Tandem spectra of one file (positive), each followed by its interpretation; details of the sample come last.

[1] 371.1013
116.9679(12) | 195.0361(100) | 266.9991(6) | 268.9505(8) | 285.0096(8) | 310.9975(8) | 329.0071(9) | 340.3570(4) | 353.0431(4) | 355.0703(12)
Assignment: Reads as siloxane background ion. This scan alone may not settle the call. (p = 0.93). Retention 1842 s.

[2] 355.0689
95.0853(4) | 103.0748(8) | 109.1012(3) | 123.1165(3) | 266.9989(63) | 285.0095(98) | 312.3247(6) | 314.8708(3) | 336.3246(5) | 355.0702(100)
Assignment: Reads as siloxane background ion. (p = 0.95). Retention 1844 s.

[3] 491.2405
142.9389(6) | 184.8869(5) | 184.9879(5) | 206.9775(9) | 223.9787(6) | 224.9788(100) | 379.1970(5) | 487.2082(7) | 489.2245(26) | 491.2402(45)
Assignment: Ion formula probably C25H35N2O8+. This scan alone may not settle the call. Much of the strong signal is not assigned to this ion. Retention 1851 s.

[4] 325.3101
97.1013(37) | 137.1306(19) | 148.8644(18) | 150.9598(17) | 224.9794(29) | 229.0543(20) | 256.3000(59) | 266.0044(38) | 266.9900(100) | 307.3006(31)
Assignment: Composition C21H41O2+; not identified further. This scan alone may not settle the call. Retention 1863 s.

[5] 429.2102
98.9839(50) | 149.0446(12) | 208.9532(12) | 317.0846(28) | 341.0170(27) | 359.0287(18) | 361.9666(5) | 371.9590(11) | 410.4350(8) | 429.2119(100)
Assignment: Reads as siloxane background ion. (p = 0.95). Retention 1871 s.

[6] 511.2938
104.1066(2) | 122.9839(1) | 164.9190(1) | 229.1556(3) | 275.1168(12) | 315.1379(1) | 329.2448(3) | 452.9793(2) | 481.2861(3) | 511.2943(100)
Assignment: C29H45NaO4P+; most likely C29H45O4P as [M+Na]+. No structure assigned. Another ion of the same compound would help confirm this. (p = 0.85). Retention 1890 s.
Peak formulas, by exact mass: 122.9839: C2H4O4P+; 229.1556: C14H22NaO+; 511.2943: precursor

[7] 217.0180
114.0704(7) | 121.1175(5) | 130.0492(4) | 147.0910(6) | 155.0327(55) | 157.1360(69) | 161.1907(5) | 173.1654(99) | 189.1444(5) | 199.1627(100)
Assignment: Not annotated. Retention 1895 s.

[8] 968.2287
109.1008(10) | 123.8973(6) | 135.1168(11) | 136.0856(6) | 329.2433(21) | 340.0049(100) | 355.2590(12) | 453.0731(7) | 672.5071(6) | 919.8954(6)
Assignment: Small ions: 135.1168 C10H15+, 109.1008 C8H13+. Retention 1896 s.

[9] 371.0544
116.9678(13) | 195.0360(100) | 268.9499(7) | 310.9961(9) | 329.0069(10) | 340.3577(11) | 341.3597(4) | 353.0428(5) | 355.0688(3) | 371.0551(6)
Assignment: Reads as metal adduct ion. This scan alone may not settle the call. (p = 0.76). Retention 1901 s.

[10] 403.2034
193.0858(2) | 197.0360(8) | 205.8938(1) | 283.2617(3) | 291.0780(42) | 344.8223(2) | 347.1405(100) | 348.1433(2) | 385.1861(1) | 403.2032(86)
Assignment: Ion formula probably C23H32O4P+. (p = 0.60). Retention 1904 s.
Peak formulas, by exact mass: 197.0360: C9H10O3P+; 291.0780: C15H16O4P+; 347.1405: C19H24O4P+; 403.2032: precursor
Structure candidates for C23H31O4P [M+H]+, most likely first: Cc1cc2c(c(C(C)(C)C)c1)OP(=O)(O)Oc1c(cc(C)cc1C(C)(C)C)C2, p=0.27; something else, p=0.73

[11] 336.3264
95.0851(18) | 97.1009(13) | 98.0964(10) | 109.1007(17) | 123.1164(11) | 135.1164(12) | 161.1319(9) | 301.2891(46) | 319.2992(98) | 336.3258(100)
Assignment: Composition C22H42NO+; not identified further. (p = 0.99). Retention 1916 s.
Peak formulas, by exact mass: 95.0851: C7H11+; 97.1009: C7H13+; 98.0964: C6H12N+; 109.1007: C8H13+; 123.1164: C9H15+; 135.1164: C10H15+; 161.1319: C12H17+; 301.2891: C22H37+; 319.2992: C22H39O+; 336.3258: precursor

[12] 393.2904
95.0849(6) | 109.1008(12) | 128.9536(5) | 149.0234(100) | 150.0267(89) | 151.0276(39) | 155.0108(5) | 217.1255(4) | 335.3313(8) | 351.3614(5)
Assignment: Small ions: 109.1008 C8H13+, 95.0849 C7H11+. Retention 1923 s.

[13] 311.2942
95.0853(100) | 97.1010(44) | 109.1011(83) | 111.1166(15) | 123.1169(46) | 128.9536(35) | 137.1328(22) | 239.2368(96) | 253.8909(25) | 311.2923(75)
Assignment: Formula candidates: C20H39O2+, score 0.82. The first would be C20H38O2 as [M+H]+. Assuming C20H39O2+: peaks explained: 239.2368 C16H31O+, 137.1328 C10H17+, 123.1169 C9H15+, 111.1166 C8H15+, 109.1011 C8H13+, 97.1010 C7H13+, 95.0853 C7H11+. Retention 1925 s.

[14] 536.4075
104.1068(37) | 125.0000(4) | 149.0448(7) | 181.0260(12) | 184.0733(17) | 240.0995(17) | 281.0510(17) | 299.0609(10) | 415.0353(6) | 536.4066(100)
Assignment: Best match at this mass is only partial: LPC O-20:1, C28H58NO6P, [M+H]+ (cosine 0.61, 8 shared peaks). Small ions: 104.1068 C5H14NO+. Possible markers: 104.1068 (choline). Retention 1949 s.

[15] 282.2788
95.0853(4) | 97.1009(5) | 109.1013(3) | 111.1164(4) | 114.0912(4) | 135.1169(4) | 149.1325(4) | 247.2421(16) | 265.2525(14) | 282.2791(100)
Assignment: A weak lead: FA 18:1 amide, C18H35NO, [M+H]+. (p = 0.60). Retention 1951 s.
Peak formulas, by exact mass: 95.0853: C7H11+; 97.1009: C7H13+; 109.1013: C8H13+; 111.1164: C8H15+; 114.0912: C6H12NO+; 135.1169: C10H15+; 149.1325: C11H17+; 247.2421: C18H31+; 265.2525: C18H33O+; 282.2791: precursor

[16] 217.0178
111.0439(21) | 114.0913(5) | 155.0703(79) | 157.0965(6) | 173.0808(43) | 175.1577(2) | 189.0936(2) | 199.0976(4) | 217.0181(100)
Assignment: Small ions: 111.0439 C6H7O2+. Retention 1957 s.

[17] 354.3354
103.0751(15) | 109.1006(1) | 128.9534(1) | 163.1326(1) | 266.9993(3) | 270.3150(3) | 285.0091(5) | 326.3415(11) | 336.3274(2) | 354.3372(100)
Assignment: Losses from the precursor: CO to 326.3415. Small ions: 109.1006 C8H13+, 103.0751 C5H11O2+. Retention 1960 s.

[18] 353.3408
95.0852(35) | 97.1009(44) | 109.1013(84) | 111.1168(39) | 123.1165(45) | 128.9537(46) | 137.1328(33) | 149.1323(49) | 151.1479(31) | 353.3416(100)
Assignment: C23H45O2+; most likely C23H44O2 as [M+H]+. No structure assigned. (p = 0.85). Retention 1973 s.
Peak formulas, by exact mass: 95.0852: C7H11+; 97.1009: C7H13+; 109.1013: C8H13+; 111.1168: C8H15+; 123.1165: C9H15+; 137.1328: C10H17+; 149.1323: C11H17+; 151.1479: C11H19+; 353.3416: precursor

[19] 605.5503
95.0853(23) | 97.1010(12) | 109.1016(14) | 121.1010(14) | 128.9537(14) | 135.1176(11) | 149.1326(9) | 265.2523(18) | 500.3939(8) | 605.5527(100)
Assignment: Composition C39H73O4+; not identified further. Retention 1978 s.

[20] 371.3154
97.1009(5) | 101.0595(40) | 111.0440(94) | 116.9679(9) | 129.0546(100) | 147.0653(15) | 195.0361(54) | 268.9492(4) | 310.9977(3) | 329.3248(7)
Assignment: [M+H]+ of C22H42O4, probably Di(2-ethylhexyl) adipate, CCCCC(CC)COC(=O)CCCCC(=O)OCC(CC)CCCC. Likely class: Fatty Acyls. (p = 0.78). Retention 1983 s.
Peak formulas, by exact mass: 97.1009: C7H13+; 101.0595: C5H9O2+; 111.0440: C6H7O2+; 129.0546: C6H9O3+; 147.0653: C6H11O4+
Structure candidates for C22H42O4 [M+H]+, most likely first: Di(2-ethylhexyl) adipate, CCCCC(CC)COC(=O)CCCCC(=O)OCC(CC)CCCC, p=0.78; Dioctyl adipate, CCCCCCCCOC(=O)CCCCC(=O)OCCCCCCCC, p=0.05; something else, p=0.17

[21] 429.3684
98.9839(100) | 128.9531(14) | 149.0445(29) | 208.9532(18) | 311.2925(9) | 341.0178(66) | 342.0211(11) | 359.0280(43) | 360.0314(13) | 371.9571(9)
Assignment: Reads as siloxane background ion. (p = 0.95). Retention 1995 s.

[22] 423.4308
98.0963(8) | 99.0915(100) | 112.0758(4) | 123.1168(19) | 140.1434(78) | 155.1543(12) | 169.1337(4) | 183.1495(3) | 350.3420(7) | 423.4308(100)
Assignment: Tentatively N-(2,2,6,6-tetramethylpiperidin-4-yl)octadecanamide, CCCCCCCCCCCCCCCCCC(=O)NC1CC(C)(C)NC(C)(C)C1 or a related isomer (C27H54N2O, [M+H]+). (p = 0.65). Retention 1996 s.
Peak formulas, by exact mass: 98.0963: C6H12N+; 99.0915: C5H11N2+; 112.0758: C6H10NO+; 123.1168: C9H15+; 140.1434: C9H18N+; 155.1543: C9H19N2+; 169.1337: C9H17N2O+; 350.3420: C23H44NO+; 423.4308: precursor
Structure candidates for C27H54N2O [M+H]+, most likely first: N-(2,2,6,6-tetramethylpiperidin-4-yl)octadecanamide, CCCCCCCCCCCCCCCCCC(=O)NC1CC(C)(C)NC(C)(C)C1, p=0.65; something else, p=0.35

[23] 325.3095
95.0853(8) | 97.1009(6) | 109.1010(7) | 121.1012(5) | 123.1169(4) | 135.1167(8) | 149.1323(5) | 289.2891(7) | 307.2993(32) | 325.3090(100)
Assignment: C21H41O2+; most likely C21H40O2 as [M+H]+. No structure assigned. Likely class: Fatty Acyls. (p = 0.93). Retention 2011 s.
Peak formulas, by exact mass: 95.0853: C7H11+; 97.1009: C7H13+; 109.1010: C8H13+; 121.1012: C9H13+; 123.1169: C9H15+; 135.1167: C10H15+; 149.1323: C11H17+; 289.2891: C21H37+; 307.2993: C21H39O+; 325.3090: precursor

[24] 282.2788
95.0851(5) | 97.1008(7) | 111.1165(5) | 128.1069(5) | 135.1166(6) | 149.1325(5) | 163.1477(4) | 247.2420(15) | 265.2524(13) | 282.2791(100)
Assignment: A weak lead: FA 18:1 amide, C18H35NO, [M+H]+. (p = 0.61). Retention 2012 s.
Peak formulas, by exact mass: 95.0851: C7H11+; 97.1008: C7H13+; 111.1165: C8H15+; 128.1069: C7H14NO+; 135.1166: C10H15+; 149.1325: C11H17+; 247.2420: C18H31+; 265.2524: C18H33O+; 282.2791: precursor

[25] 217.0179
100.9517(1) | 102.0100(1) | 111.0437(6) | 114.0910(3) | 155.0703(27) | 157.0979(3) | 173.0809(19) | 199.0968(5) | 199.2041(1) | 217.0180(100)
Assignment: Small ions: 111.0437 C6H7O2+. Retention 2017 s.

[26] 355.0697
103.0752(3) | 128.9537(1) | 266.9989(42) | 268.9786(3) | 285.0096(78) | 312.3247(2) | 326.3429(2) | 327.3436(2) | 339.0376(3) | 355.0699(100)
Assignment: Reads as siloxane background ion. (p = 0.95). Retention 2025 s.

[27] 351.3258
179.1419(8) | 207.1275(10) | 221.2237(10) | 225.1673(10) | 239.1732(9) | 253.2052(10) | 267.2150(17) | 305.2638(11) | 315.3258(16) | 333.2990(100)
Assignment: Composition C23H43O2+; not identified further. This scan alone may not settle the call. Much of the strong signal is not assigned to this ion. Retention 2027 s.

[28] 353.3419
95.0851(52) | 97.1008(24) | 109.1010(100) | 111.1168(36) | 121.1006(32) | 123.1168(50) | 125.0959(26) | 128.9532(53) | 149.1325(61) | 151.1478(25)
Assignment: C23H45O2+; most likely C23H44O2 as [M+H]+. No structure assigned. (p = 0.87). Retention 2039 s.
Peak formulas, by exact mass: 95.0851: C7H11+; 97.1008: C7H13+; 109.1010: C8H13+; 111.1168: C8H15+; 121.1006: C9H13+; 123.1168: C9H15+; 125.0959: C8H13O+; 149.1325: C11H17+; 151.1478: C11H19+

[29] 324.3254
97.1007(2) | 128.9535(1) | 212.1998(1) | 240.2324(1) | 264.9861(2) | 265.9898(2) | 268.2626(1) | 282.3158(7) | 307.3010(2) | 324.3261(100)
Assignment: Ion formula probably C21H42NO+. (p = 0.90). Retention 2041 s.
Peak formulas, by exact mass: 97.1007: C7H13+; 212.1998: C13H26NO+; 240.2324: C15H30NO+; 268.2626: C17H34NO+; 282.3158: C19H40N+; 324.3261: precursor

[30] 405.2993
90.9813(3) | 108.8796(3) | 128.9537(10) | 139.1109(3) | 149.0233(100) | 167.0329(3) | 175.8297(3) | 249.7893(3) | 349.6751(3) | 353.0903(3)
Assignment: Ion formula probably C25H41O4+. Likely class: Benzene and substituted derivatives. (p = 0.76). Retention 2079 s.
Peak formulas, by exact mass: 149.0233: C8H5O3+
Structure candidates for C25H40O4 [M+H]+, most likely first: 2-O-(2-ethylhexyl) 1-O-nonyl benzene-1,2-dicarboxylate, CCCCCCCCCOC(=O)c1ccccc1C(=O)OCC(CC)CCCC, p=0.11; 2-(2,14-dimethylpentadecan-4-yloxycarbonyl)benzoic acid, CC(C)CCCCCCCCCC(CC(C)C)OC(=O)c1ccccc1C(=O)O, p=0.06; 2-(3,14-dimethylpentadecan-4-yloxycarbonyl)benzoic acid, CCC(C)C(CCCCCCCCCC(C)C)OC(=O)c1ccccc1C(=O)O, p=0.05; 2-(2-methylhexadecan-8-yloxycarbonyl)benzoic acid, CCCCCCCCC(CCCCCC(C)C)OC(=O)c1ccccc1C(=O)O, p=0.05; 2-(5-ethyl-13-methyltetradecan-7-yl)oxycarbonylbenzoic acid, CCCCC(CC)CC(CCCCCC(C)C)OC(=O)c1ccccc1C(=O)O, p=0.05; something else, p=0.68

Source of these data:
Organism or sample type: Homo sapiens
Acquired on: LTQ Orbitrap Velos
Study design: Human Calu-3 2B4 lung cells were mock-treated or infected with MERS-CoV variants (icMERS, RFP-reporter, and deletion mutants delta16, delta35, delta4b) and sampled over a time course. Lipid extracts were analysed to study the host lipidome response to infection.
Treatment: MERS-CoV expressing RFP infection
Time: 0 hours
Material: Calu-3 2B4 cells
Method: lipidomics, positive mode
Dataset: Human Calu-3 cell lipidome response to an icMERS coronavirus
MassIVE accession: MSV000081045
